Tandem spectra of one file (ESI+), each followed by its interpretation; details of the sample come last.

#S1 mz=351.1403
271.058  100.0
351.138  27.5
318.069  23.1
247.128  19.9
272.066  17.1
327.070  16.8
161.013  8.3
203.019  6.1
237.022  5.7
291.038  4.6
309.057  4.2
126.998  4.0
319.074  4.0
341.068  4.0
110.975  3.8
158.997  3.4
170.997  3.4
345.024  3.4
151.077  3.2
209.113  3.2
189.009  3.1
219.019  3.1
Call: Tentative composition C16H24NaO7+. (p = 0.65). Elutes at 161 s.
Annotated peaks: m/z 126.998 C3H4NaO4+; m/z 203.019 C7H7O7+ (loss of C9H17Na); m/z 351.138 C16H24NaO7+ (precursor)

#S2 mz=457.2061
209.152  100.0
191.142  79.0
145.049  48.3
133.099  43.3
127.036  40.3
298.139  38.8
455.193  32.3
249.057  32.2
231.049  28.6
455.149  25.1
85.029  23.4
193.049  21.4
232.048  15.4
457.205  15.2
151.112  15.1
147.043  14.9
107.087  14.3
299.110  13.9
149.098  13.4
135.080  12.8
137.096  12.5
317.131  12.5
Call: Tentative composition C22H33O10+. (p = 0.81). Elutes at 157 s.
Annotated peaks: m/z 85.029 C4H5O2+; m/z 107.087 C8H11+; m/z 133.099 C10H13+; m/z 135.080 C9H11O+; m/z 137.096 C9H13O+; m/z 145.049 C6H9O4+; m/z 147.043 C9H7O2+; m/z 151.112 C10H15O+; m/z 191.142 C13H19O+; m/z 193.049 C10H9O4+; m/z 209.152 C13H21O2+; m/z 231.049 C9H11O7+; m/z 249.057 C9H13O8+; m/z 299.110 C14H19O7+ (loss of C8H14O3); m/z 457.205 C22H33O10+ (precursor)

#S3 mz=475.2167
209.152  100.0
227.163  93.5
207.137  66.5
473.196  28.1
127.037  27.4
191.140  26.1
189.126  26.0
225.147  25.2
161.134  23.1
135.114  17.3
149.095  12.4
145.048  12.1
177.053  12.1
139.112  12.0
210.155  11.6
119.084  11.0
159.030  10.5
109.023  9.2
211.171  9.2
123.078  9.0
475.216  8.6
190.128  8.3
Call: Ion C22H35O11+, likely [M+H]+ of C22H34O11; structure open. (p = 0.80). Elutes at 153 s.
Annotated peaks: m/z 119.084 C9H11+; m/z 127.037 C6H7O3+; m/z 139.112 C9H15O+; m/z 145.048 C6H9O4+; m/z 149.095 C10H13O+; m/z 177.053 C10H9O3+; m/z 189.126 C13H17O+; m/z 191.140 C13H19O+; m/z 207.137 C13H19O2+; m/z 209.152 C13H21O2+; m/z 225.147 C13H21O3+; m/z 227.163 C13H23O3+; m/z 475.216 C22H35O11+ (precursor)

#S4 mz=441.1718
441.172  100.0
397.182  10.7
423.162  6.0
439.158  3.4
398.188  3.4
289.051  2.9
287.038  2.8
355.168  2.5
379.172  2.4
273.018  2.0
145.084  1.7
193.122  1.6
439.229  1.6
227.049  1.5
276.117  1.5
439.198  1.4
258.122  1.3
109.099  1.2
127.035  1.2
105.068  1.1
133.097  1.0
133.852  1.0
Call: Tentative composition C19H30NaO10+. (p = 0.82). Elutes at 155 s.
Annotated peaks: m/z 127.035 C4H8NaO3+; m/z 145.084 C7H13O3+; m/z 193.122 C12H17O2+; m/z 273.018 C8H10NaO9+ (loss of C11H20O); m/z 355.168 C16H28NaO7+ (loss of C3H2O3); m/z 379.172 C18H28NaO7+ (loss of CH2O3); m/z 397.182 C18H30NaO8+ (loss of CO2); m/z 423.162 C19H28NaO9+ (loss of H2O); m/z 441.172 C19H30NaO10+ (precursor)

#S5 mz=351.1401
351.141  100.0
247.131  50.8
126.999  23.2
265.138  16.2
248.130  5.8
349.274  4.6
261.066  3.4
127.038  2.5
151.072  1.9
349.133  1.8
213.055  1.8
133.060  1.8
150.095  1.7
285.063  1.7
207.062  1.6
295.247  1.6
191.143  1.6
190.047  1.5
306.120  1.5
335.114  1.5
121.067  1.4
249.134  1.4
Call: Ion C16H24NaO7+, likely [M+Na]+ of C16H24O7; structure open. (p = 0.84). Elutes at 157 s.
Annotated peaks: m/z 126.999 C3H4NaO4+; m/z 127.038 C6H7O3+; m/z 265.138 C13H22NaO4+ (loss of C3H2O3); m/z 351.141 C16H24NaO7+ (precursor)

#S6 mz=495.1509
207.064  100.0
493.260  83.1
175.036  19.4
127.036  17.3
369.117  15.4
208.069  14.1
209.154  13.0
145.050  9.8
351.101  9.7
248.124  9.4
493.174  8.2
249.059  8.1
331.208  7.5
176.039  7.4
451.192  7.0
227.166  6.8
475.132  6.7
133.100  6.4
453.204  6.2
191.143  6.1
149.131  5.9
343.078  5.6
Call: Tentative composition C23H27O12+. A better scan would help confirm this. (p = 0.72). Elutes at 153 s.
Annotated peaks: m/z 127.036 C6H7O3+; m/z 133.100 C10H13+; m/z 145.050 C6H9O4+; m/z 149.131 C11H17+; m/z 175.036 C10H7O3+; m/z 191.143 C13H19O+; m/z 207.064 C11H11O4+; m/z 209.154 C13H21O2+; m/z 249.059 C9H13O8+; m/z 343.078 C18H15O7+ (loss of C5H12O5); m/z 351.101 C17H19O8+ (loss of C6H8O4); m/z 369.117 C17H21O9+ (loss of C6H6O3)
Candidates for C23H26O12 [M+H]+, with the chance of each: 19% Peruvianoside II, COc1cc(C2CC(=O)c3c(cc(O)cc3OC3OC(CO)C(O)C(O)C3O)O2)cc(OC)c1O; 81% other

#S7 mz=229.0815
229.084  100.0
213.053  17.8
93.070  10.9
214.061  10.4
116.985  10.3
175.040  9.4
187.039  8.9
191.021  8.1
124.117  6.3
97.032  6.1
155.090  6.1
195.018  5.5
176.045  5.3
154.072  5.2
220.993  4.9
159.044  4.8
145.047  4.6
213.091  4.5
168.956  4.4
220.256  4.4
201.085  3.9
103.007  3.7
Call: Tentative composition C12H14NaO3+. A better scan would help confirm this. Elutes at 155 s.

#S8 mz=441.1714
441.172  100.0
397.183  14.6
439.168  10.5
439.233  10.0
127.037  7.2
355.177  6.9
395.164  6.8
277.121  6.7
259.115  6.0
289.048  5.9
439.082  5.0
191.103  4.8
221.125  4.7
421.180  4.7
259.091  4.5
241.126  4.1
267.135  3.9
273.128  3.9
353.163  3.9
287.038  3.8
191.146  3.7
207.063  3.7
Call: Tentative composition C19H30NaO10+. (p = 0.54). Elutes at 158 s.
Annotated peaks: m/z 241.126 C9H21O7+; m/z 259.091 C13H16NaO4+ (loss of C6H14O6); m/z 277.121 C10H22NaO7+ (loss of C9H8O3); m/z 289.048 C9H14NaO9+ (loss of C10H16O); m/z 355.177 C18H27O7+ (loss of CH3NaO3); m/z 395.164 C18H28NaO8+ (loss of CH2O2); m/z 397.183 C18H30NaO8+ (loss of CO2); m/z 441.172 C19H30NaO10+ (precursor)

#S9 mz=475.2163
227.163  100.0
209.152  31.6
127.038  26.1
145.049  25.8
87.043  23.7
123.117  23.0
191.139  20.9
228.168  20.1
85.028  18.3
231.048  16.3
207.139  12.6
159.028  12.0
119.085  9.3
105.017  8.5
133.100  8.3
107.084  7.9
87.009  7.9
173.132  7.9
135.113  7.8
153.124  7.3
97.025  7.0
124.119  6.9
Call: Ion C22H35O11+, likely [M+H]+ of C22H34O11; structure open. (p = 0.86). Elutes at 162 s.
Annotated peaks: m/z 85.028 C4H5O2+; m/z 87.009 C3H3O3+; m/z 87.043 C4H7O2+; m/z 105.017 C3H5O4+; m/z 107.084 C8H11+; m/z 119.085 C9H11+; m/z 123.117 C9H15+; m/z 127.038 C6H7O3+; m/z 133.100 C10H13+; m/z 145.049 C6H9O4+; m/z 159.028 C6H7O5+; m/z 173.132 C13H17+; m/z 209.152 C13H21O2+; m/z 227.163 C13H23O3+; m/z 231.048 C9H11O7+

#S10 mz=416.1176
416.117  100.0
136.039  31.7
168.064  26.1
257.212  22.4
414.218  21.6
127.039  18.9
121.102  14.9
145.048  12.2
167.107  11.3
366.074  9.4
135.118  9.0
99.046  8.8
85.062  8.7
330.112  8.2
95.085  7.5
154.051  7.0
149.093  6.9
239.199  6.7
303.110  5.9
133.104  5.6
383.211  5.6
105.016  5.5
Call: Ion C17H22NO11+, likely [M+H]+ of C17H21NO11; structure open. A better scan would help confirm this. (p = 0.92). Elutes at 160 s.
Annotated peaks: m/z 85.062 C5H9O+; m/z 95.085 C7H11+; m/z 105.016 C3H5O4+; m/z 127.039 C6H7O3+; m/z 136.039 C7H6NO2+; m/z 145.048 C6H9O4+; m/z 149.093 C10H13O+; m/z 167.107 C10H15O2+; m/z 168.064 C8H10NO3+; m/z 416.117 C17H22NO11+ (precursor)

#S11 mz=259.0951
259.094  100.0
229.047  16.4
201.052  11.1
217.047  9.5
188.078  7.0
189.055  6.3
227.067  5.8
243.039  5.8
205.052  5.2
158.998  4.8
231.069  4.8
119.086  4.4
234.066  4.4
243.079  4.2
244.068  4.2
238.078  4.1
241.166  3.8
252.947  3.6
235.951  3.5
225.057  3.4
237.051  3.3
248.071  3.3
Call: Tentative composition C15H15O4+. Elutes at 153 s.

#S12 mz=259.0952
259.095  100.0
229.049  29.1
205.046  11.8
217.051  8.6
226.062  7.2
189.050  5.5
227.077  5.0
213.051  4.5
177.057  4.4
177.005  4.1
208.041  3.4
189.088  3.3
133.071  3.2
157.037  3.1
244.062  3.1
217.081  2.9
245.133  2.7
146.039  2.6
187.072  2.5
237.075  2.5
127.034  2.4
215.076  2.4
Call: Tentative composition C15H15O4+. (p = 0.83). Elutes at 157 s.
Annotated peaks: m/z 187.072 C12H11O2+ (loss of C3H4O2); m/z 189.088 C12H13O2+ (loss of C3H2O2); m/z 205.046 C11H9O4+ (loss of C4H6); m/z 213.051 C13H9O3+ (loss of C2H6O); m/z 229.049 C13H9O4+ (loss of C2H6); m/z 259.095 C15H15O4+ (precursor)

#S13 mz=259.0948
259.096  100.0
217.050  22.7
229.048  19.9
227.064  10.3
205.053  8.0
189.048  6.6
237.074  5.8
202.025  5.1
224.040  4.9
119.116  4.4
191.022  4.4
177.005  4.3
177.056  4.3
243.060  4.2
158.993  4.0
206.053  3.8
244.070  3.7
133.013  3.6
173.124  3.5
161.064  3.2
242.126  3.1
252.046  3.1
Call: The ion is C15H15O4+. Elutes at 152 s.

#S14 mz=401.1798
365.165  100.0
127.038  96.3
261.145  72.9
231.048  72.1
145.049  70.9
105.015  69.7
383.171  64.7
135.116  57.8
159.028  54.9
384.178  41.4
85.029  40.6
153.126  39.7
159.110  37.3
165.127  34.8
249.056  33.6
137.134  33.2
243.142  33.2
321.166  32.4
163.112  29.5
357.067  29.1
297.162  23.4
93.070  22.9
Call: Ion C19H29O9+, likely [M+H]+ of C19H28O9; structure open. (p = 0.77). Elutes at 156 s.
Annotated peaks: m/z 85.029 C4H5O2+; m/z 93.070 C7H9+; m/z 127.038 C6H7O3+; m/z 135.116 C10H15+; m/z 145.049 C6H9O4+; m/z 153.126 C10H17O+; m/z 159.028 C6H7O5+; m/z 163.112 C11H15O+; m/z 165.127 C11H17O+; m/z 231.048 C9H11O7+ (loss of C10H18O2); m/z 249.056 C9H13O8+ (loss of C10H16O); m/z 261.145 C16H21O3+ (loss of C3H8O6); m/z 321.166 C18H25O5+ (loss of CH4O4); m/z 383.171 C19H27O8+ (loss of H2O)

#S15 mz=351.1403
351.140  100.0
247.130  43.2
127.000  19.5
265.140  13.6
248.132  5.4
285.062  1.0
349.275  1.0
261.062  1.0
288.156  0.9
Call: Ion C16H24NaO7+, likely [M+Na]+ of C16H24O7; structure open. (p = 0.88). Elutes at 158 s.
Annotated peaks: m/z 127.000 C3H4NaO4+; m/z 265.140 C13H22NaO4+ (loss of C3H2O3); m/z 351.140 C16H24NaO7+ (precursor)

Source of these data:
Source: Citrus sinensis
Instrument: maXis 4G
Preparation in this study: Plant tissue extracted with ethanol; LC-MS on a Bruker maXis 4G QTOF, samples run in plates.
Study design: Citrus trees in groves affected by huanglongbing (HLB, citrus greening) were sampled for leaves, roots and budwood, and extracted with ethanol for untargeted metabolomics. The design compares tissues and disease ratings across rootstocks, scions and groves.
Sample metadata: material: Budwood; genotype: rootstock: Swingle; hlb disease rating: 5; strain: Valencia
Study: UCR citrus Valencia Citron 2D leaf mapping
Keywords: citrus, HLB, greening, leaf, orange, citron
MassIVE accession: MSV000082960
